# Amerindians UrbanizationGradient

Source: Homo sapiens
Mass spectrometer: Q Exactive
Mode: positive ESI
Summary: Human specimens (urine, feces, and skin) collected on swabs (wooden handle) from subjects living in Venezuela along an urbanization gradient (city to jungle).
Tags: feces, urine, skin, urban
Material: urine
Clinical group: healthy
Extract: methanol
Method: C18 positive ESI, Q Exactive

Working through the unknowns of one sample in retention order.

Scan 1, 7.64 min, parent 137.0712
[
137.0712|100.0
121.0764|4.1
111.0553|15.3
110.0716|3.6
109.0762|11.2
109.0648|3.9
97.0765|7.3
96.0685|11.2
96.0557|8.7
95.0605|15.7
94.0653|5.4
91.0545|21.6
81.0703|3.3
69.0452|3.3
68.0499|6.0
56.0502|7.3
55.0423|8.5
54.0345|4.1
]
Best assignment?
The ion is C7H9N2O+. (p = 0.99).
Peak formulas, by exact mass: m/z 54.0345 C3H4N+ | m/z 56.0502 C3H6N+ | m/z 68.0499 C4H6N+ | m/z 69.0452 C3H5N2+ | m/z 81.0703 C6H9+ | m/z 94.0653 C6H8N+ | m/z 95.0605 C5H7N2+ | m/z 109.0762 C6H9N2+ | m/z 111.0553 C5H7N2O+ | m/z 137.0712 C7H9N2O+ (precursor)

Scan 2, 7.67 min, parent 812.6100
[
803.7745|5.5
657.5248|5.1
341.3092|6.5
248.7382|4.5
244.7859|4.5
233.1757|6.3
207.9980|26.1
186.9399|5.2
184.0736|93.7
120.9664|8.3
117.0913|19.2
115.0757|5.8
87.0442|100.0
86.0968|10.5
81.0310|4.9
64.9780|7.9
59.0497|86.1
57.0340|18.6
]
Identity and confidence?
A weak lead: PC 38:4, C46H84NO8P, [M+H]+. The selected precursor is its M+2 isotope peak. (p = 0.70)

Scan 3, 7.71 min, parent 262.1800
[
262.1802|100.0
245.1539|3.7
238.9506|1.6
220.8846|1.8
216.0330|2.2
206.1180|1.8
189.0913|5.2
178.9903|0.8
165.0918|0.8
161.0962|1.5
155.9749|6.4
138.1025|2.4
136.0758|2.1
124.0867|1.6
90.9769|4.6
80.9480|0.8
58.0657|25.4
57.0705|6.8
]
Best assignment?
The ion is C16H24NO2+. This scan alone may not settle the call. (p = 0.98).
Peak formulas, by exact mass: m/z 57.0705 C4H9+ | m/z 58.0657 C3H8N+ | m/z 136.0758 C8H10NO+ | m/z 161.0962 C11H13O+ | m/z 189.0913 C12H13O2+ | m/z 206.1180 C12H16NO2+ | m/z 245.1539 C16H21O2+ | m/z 262.1802 C16H24NO2+ (precursor)

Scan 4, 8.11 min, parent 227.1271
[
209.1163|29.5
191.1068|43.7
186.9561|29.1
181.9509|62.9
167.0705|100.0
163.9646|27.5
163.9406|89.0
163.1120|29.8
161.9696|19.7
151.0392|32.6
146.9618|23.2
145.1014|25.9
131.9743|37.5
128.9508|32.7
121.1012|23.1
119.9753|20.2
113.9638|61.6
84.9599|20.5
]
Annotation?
Losses from the precursor: H2O to 209.1163, 2 H2O to 191.1068, CH2O2 + H2O to 163.1120. Low-mass fragments fit 121.1012 C9H13+.

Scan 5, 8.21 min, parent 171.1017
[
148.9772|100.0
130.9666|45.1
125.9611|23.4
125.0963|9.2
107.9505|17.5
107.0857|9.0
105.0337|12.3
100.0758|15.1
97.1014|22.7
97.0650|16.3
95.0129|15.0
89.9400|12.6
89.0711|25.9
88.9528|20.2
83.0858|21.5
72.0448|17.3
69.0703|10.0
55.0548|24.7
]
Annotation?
The ion is C9H15O3+. Some main peaks are unassigned, so the spectrum may be mixed.

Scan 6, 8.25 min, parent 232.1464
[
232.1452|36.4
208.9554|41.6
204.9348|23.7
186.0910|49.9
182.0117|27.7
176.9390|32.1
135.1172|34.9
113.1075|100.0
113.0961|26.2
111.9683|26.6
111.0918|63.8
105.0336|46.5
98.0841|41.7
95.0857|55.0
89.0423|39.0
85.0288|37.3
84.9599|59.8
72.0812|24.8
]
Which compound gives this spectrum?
Tentatively Aminopyrine, Cc1c(N(C)C)c(=O)n(-c2ccccc2)n1C or a related isomer (C13H17N3O, [M+H]+). (p = 0.62).
Peak formulas, by exact mass: m/z 72.0812 C4H10N+ | m/z 95.0857 C7H11+ | m/z 105.0336 C7H5O+ | m/z 111.0918 C6H11N2+ | m/z 113.0961 C7H13O+ | m/z 113.1075 C6H13N2+ | m/z 135.1172 C10H15+ | m/z 186.0910 C12H12NO+ | m/z 232.1452 C13H18N3O+ (precursor)

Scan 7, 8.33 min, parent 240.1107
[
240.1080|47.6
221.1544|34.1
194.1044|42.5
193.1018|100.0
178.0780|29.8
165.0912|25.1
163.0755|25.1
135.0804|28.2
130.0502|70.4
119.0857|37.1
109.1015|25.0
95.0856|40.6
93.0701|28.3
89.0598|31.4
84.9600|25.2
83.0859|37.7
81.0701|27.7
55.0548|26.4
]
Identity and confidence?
Best ion formula, uncertain: C16H15O2+. The selected precursor is its M+1 isotope peak.

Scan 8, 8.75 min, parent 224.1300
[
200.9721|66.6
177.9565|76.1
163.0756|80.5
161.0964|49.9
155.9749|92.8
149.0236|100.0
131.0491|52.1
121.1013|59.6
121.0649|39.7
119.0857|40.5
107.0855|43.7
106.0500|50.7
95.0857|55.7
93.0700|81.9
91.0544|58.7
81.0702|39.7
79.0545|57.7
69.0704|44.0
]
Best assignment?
Low-mass fragments fit 121.1013 C9H13+, 119.0857 C9H11+, 107.0855 C8H11+, 106.0500 C3H8NO3+, 95.0857 C7H11+, 93.0700 C7H9+, 91.0544 C7H7+, 81.0702 C6H9+, 79.0545 C6H7+, 69.0704 C5H9+. Commonly read as 91.0544 (benzyl or tropylium), though other structures fit.

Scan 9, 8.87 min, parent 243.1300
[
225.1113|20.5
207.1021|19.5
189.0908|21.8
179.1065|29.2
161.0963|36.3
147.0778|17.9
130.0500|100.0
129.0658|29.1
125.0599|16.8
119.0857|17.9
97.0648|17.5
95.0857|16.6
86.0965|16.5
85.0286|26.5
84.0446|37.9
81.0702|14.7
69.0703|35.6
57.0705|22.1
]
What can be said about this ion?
Low-mass fragments fit 86.0965 C5H12N+, 69.0703 C5H9+. Commonly read as 86.0965 (leucine or isoleucine immonium), though other structures fit.

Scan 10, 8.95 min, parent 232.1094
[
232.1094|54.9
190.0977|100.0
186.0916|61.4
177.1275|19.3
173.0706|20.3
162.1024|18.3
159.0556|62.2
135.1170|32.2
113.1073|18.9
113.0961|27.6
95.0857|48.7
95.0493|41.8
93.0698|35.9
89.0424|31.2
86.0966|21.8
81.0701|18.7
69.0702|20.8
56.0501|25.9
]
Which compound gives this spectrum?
C12H14N3O2+; most likely C12H13N3O2 as [M+H]+. No structure assigned. (p = 0.74).
Chance of each structure for C12H13N3O2 [M+H]+: 4-Formylaminoantipyrine, Cc1c(NC=O)c(=O)n(-c2ccccc2)n1C 14% | none of these 86%
Peak formulas, by exact mass: m/z 56.0501 C3H6N+ | m/z 69.0702 C5H9+ | m/z 81.0701 C6H9+ | m/z 93.0698 C7H9+ | m/z 95.0493 C6H7O+ | m/z 95.0857 C7H11+ | m/z 159.0556 C9H7N2O+ | m/z 162.1024 C9H12N3+ | m/z 173.0706 C10H9N2O+ | m/z 190.0977 C10H12N3O+ | m/z 232.1094 C12H14N3O2+ (precursor)
